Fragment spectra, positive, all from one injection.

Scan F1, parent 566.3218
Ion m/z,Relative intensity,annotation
57.0338,0.01,
86.0961,0.16,C5H12N+
104.1060,0.01,
131.0855,0.01,
133.0996,0.01,
146.9815,0.41,C2H5NaO4P+
203.1766,0.01,
361.2739,0.06,C23H37O3+
383.2523,0.15,
384.2574,0.01,
507.2467,1.00,C25H41NaO7P+ (C3H9N lost)
508.2491,0.17,
531.1145,0.01,
566.3198,0.92,C28H50NNaO7P+ precursor
Annotation: Probably LPC 20:4, C28H50NO7P, as [M+Na]+.

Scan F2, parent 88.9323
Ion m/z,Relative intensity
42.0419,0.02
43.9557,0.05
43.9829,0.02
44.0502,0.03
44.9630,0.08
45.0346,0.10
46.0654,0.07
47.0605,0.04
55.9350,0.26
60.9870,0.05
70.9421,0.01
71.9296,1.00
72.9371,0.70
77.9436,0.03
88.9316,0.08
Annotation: Likely inorganic or metal-containing ion.

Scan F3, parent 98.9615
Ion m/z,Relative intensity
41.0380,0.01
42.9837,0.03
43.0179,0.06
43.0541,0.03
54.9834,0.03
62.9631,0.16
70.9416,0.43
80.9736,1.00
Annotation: Likely inorganic or metal-containing ion.

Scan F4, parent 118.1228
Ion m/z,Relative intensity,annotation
44.0500,0.38,C2H6N+ (C4H10O lost)
45.0340,0.18,C2H5O+ (C4H11N lost)
46.0665,0.02,
55.9356,0.02,
58.0652,0.61,C3H8N+ (C3H8O lost)
59.0734,1.00,
62.9823,0.02,
71.9293,0.06,
72.0812,0.27,C4H10N+ (C2H6O lost)
72.9333,0.03,
74.0963,0.07,C4H12N+ (C2H4O lost)
76.9335,0.01,
100.1121,0.25,C6H14N+ (H2O lost)
102.0562,0.02,
116.0557,0.02,
118.1225,0.16,C6H16NO+ precursor
Annotation: Likely N,N-Diethylethanolamine, CCN(CC)CCO (C6H15NO, [M+H]+).
Possible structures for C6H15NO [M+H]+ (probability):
- N,N-Diethylethanolamine, CCN(CC)CCO (0.80)
- something else (0.20)

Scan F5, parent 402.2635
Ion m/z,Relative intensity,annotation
46.0642,0.04,C2H8N+
73.0483,0.05,
104.1089,0.05,
158.0951,0.09,C11H12N+
159.1047,0.05,C11H13N+•
172.1096,0.06,
269.1347,0.04,
274.1768,0.06,
287.1863,0.10,C18H25NO2+•
288.1908,0.05,
300.1395,0.07,
324.8096,0.04,
339.8392,0.04,
339.9403,0.05,
356.2595,0.35,C23H34NO2+ (CH2O2 lost)
357.2544,0.09,
384.2393,0.05,
402.2618,1.00,C24H36NO4+ precursor
Annotation: Tentative composition C24H36NO4+.

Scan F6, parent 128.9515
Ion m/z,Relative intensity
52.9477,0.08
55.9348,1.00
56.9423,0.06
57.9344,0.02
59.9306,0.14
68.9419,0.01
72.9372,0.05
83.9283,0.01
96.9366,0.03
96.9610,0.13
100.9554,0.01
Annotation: Likely inorganic or metal-containing ion.

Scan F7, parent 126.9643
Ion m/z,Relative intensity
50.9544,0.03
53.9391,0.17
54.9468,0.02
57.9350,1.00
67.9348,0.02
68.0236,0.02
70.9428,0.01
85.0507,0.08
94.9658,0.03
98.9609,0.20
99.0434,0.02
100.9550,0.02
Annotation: Likely inorganic or metal-containing ion.

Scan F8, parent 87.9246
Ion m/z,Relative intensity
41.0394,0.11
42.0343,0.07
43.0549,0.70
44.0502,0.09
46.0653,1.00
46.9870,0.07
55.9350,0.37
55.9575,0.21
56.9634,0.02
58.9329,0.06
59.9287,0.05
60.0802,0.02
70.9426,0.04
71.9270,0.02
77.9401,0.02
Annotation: Formula: undetermined. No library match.

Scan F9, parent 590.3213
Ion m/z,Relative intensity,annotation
65.0368,0.04,
83.0859,0.04,C6H11+
86.0969,0.20,C5H12N+
93.0689,0.05,C7H9+
104.1071,0.04,C5H14NO+
111.0447,0.06,C6H7O2+
143.0833,0.03,
146.9817,0.48,C2H5NaO4P+
157.0951,0.05,
407.2495,0.10,
408.2492,0.02,
413.0611,0.02,
464.8139,0.02,
467.2330,0.04,
494.7246,0.02,
531.2458,1.00,C27H41NaO7P+ (C3H9N lost)
532.2485,0.25,
590.3190,0.95,C30H50NNaO7P+ precursor
Annotation: A weak lead: LPC 22:6, C30H50NO7P, [M+Na]+.

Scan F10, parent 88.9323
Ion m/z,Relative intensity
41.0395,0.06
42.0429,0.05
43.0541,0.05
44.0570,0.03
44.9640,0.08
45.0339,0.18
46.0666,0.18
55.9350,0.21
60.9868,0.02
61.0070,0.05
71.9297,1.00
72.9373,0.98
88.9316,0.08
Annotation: Likely inorganic or metal-containing ion.

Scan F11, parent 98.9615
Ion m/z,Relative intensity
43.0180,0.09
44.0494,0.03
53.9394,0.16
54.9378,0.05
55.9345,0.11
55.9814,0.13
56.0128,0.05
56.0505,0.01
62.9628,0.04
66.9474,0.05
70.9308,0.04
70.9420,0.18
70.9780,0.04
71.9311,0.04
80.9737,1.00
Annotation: Likely inorganic or metal-containing ion.

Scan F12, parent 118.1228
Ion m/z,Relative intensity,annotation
42.0337,0.02,
44.0500,0.44,C2H6N+ (C4H10O lost)
45.0335,0.16,C2H5O+ (C4H11N lost)
57.0586,0.03,
58.0652,0.78,C3H8N+ (C3H8O lost)
59.0733,1.00,
59.9302,0.02,
61.9279,0.04,
70.0644,0.03,
71.9295,0.04,
72.0809,0.42,C4H10N+ (C2H6O lost)
72.9368,0.06,
74.0963,0.09,C4H12N+ (C2H4O lost)
76.9313,0.04,
90.0920,0.03,
100.1115,0.26,C6H14N+ (H2O lost)
102.0550,0.02,
118.1221,0.14,C6H16NO+ precursor
Annotation: Likely N,N-Diethylethanolamine, CCN(CC)CCO (C6H15NO, [M+H]+).
Possible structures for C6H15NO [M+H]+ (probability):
- N,N-Diethylethanolamine, CCN(CC)CCO (0.80)
- something else (0.20)

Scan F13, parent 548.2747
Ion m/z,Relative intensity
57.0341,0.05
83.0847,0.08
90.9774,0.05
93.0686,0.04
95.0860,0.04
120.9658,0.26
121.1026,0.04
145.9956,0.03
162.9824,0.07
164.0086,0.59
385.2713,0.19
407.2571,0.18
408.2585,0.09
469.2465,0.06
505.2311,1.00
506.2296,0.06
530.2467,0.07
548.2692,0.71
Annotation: Neutral losses: C2H8NO4P to 407.2571. Fragments with one fitting formula: 83.0847 C6H11+, 57.0341 C3H5O+. Formula: undetermined. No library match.

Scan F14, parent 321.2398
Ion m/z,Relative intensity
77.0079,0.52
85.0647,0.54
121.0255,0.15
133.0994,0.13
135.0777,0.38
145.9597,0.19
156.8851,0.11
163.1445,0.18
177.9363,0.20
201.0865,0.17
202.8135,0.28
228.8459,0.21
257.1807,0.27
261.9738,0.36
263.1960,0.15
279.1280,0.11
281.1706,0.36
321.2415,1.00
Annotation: Tentative composition C18H34NaO3+.

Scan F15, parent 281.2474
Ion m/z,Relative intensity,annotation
41.0395,0.24,C3H5+
43.0187,0.24,C2H3O+
43.0546,0.62,C3H7+
55.0541,0.35,C4H7+
57.0331,0.21,C3H5O+
57.0695,0.60,C4H9+
67.0544,0.36,C5H7+
69.0698,0.80,C5H9+
73.0471,0.82,
81.0692,0.31,C6H9+
83.0856,0.24,C6H11+
85.0634,0.32,
95.0854,0.45,C7H11+
109.1011,0.41,C8H13+
111.1170,0.34,C8H15+
149.1314,0.24,C11H17+
248.9876,0.31,
265.0188,1.00,
Annotation: Composition C18H33O2+; not identified further.

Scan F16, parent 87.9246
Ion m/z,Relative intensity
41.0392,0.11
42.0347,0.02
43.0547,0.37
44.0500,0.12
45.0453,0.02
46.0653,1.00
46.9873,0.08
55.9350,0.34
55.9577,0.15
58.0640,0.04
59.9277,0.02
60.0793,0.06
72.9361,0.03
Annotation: Formula: undetermined. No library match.

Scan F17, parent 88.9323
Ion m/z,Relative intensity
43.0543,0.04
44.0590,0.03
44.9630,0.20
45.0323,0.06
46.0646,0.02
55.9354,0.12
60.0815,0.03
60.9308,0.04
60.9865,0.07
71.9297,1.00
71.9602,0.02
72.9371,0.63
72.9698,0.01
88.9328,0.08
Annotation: Likely inorganic or metal-containing ion.

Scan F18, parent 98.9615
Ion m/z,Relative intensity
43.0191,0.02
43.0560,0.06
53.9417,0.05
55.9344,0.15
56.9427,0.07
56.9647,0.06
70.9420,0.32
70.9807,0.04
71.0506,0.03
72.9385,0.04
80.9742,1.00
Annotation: Likely inorganic or metal-containing ion.

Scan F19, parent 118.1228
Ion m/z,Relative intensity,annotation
42.0337,0.01,
44.0501,0.45,C2H6N+ (C4H10O lost)
45.0340,0.20,C2H5O+ (C4H11N lost)
46.0667,0.02,
55.9345,0.03,
58.0655,0.81,C3H8N+ (C3H8O lost)
59.0733,1.00,
59.9294,0.01,
64.0297,0.01,
71.9289,0.02,
72.0811,0.35,C4H10N+ (C2H6O lost)
72.9353,0.05,
74.0968,0.10,C4H12N+ (C2H4O lost)
76.9327,0.02,
85.9442,0.02,
89.9381,0.01,
100.1117,0.23,C6H14N+ (H2O lost)
118.1222,0.12,C6H16NO+ precursor
Annotation: Likely N,N-Diethylethanolamine, CCN(CC)CCO (C6H15NO, [M+H]+). Class: Organonitrogen compounds.
Possible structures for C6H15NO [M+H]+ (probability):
- N,N-Diethylethanolamine, CCN(CC)CCO (0.80)
- something else (0.20)

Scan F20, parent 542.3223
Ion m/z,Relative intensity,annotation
45.0341,0.02,
64.9766,0.02,
86.0965,0.13,C5H12N+
89.0591,0.01,
104.1071,1.00,C5H14NO+
105.1095,0.02,
107.0844,0.03,
114.9645,0.02,
146.9808,0.05,C2H5NaO4P+
176.9888,0.01,
337.2660,0.02,
337.7097,0.02,
483.2458,0.83,C23H41NaO7P+ (C3H9N lost)
484.2541,0.08,
488.7520,0.02,
540.2071,0.01,
542.3192,0.78,C26H50NNaO7P+ precursor
Annotation: Likely formula C26H50NO7P ([M+Na]+, ion C26H50NNaO7P+). Class: Glycerophospholipids.

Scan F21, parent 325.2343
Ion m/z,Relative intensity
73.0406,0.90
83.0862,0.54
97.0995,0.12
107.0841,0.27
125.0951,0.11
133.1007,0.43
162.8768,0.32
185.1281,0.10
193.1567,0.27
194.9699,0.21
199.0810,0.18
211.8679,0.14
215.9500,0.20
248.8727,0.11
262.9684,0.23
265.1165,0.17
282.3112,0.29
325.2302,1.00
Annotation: Fragments with one fitting formula: 83.0862 C6H11+. Formula: undetermined. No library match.

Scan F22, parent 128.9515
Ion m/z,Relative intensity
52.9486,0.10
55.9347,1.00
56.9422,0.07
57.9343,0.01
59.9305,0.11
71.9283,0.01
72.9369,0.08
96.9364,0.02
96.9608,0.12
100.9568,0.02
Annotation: Likely inorganic or metal-containing ion.

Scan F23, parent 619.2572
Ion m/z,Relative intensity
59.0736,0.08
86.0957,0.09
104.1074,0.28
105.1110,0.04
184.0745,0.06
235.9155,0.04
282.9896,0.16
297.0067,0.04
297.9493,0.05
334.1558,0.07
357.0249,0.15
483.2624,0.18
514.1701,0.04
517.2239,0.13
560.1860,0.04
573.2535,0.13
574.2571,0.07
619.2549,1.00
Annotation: Neutral losses: CH2O2 to 573.2535. Fragments with one fitting formula: 104.1074 C5H14NO+, 86.0957 C5H12N+. Often a marker: 104.1074 (choline); isomers are possible. Formula candidates: C33H39N4O6S+ 0.13. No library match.

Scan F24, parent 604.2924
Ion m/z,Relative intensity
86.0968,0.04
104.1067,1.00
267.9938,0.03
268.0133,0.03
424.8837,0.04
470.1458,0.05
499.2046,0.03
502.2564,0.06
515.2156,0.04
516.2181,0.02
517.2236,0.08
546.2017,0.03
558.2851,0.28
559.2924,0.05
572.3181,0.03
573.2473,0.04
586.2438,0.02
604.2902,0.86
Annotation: Neutral losses: CH2O2 to 558.2851. Fragments with one fitting formula: 104.1067 C5H14NO+. Often a marker: 104.1067 (choline); isomers are possible. Formula: undetermined. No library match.

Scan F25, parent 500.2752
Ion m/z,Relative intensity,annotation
67.0538,0.01,
120.9673,0.01,
145.9959,0.01,
164.0048,0.02,
176.9919,0.02,
187.1194,0.01,
195.0014,0.05,C3H9NaO6P+
337.2738,0.04,C21H37O3+
377.2635,0.01,
439.2214,0.27,C21H37NaO6P+ (C2H7NO lost)
440.2252,0.03,
440.2790,0.01,
457.1476,0.01,
457.2315,1.00,C21H39NaO7P+ (C2H5N lost)
458.2341,0.15,
482.2582,0.02,
500.2733,0.51,C23H44NNaO7P+ precursor
Annotation: A weak lead: LPE 18:2, C23H44NO7P, [M+Na]+.

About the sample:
Organism or sample type: Homo sapiens
Instrument: 6545 Q-TOF LC/MS
Project: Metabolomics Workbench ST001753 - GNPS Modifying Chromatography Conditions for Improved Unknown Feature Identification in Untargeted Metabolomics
